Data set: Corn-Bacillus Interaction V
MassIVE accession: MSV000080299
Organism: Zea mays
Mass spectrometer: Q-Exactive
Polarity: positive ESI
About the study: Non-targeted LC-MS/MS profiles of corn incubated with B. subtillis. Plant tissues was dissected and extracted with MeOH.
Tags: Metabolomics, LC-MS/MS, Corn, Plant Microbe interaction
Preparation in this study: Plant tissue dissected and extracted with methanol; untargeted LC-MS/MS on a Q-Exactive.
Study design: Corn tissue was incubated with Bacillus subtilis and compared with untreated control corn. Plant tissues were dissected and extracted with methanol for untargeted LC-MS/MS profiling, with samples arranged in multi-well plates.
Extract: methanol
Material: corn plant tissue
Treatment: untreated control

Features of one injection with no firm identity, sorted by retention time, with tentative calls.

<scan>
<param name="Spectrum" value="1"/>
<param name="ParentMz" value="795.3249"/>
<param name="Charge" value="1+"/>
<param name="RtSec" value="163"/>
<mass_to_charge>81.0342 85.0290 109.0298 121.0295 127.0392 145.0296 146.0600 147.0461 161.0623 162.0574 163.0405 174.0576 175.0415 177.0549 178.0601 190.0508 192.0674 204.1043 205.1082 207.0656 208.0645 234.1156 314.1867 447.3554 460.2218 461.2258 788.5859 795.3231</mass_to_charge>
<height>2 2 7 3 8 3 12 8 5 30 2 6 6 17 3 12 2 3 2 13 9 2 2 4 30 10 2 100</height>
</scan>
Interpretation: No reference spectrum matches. No formula scored well. Low-mass fragments fit 85.0290 C4H5O2+, 81.0342 C5H5O+.

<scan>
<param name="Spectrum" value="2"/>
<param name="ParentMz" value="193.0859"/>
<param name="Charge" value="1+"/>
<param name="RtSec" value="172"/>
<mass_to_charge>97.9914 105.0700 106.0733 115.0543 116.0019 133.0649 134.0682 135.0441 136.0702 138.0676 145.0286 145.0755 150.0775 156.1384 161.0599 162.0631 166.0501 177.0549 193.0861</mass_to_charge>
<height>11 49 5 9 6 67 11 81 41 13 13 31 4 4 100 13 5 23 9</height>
<annotation>"" "C8H9+ (C3H4O3 lost)" "" "C9H7+ (C2H6O3 lost)" "" "C9H9O+ (C2H4O2 lost)" "" "C8H7O2+ (C3H6O lost)" "" "C8H10O2+•" "C9H5O2+ (C2H8O lost)" "" "" "" "C10H9O2+ (CH4O lost)" "" "" "C10H9O3+ (CH4 lost)" "precursor"</annotation>
</scan>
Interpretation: [M+H-H2O]+ of C11H14O4; probably Sinapyl alcohol, COc1cc(C=CCO)cc(OC)c1O or a near isomer. Likely class: Phenols. Estimated probability 0.73.
Ranked candidates for C11H14O4 [M+H-H2O]+: 0.24 Sinapyl alcohol, COc1cc(C=CCO)cc(OC)c1O | 0.76 other

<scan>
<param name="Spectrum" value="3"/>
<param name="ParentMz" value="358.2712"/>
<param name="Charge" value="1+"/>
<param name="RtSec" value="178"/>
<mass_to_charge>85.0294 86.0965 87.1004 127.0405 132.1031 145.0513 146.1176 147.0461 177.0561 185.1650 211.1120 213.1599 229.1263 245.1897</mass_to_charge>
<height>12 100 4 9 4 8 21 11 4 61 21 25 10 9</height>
<annotation>"C4H5O2+" "C5H12N+" "" "" "" "" "C7H16NO2+" "" "" "C10H21N2O+ (C8H15NO3 lost)" "" "C11H21N2O2+ (C7H15NO2 lost)" "" "C17H25O+ (CH11N3O3 lost)"</annotation>
</scan>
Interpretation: Ion C18H36N3O4+, likely [M+H]+ of C18H35N3O4; structure open. Estimated probability 0.78.
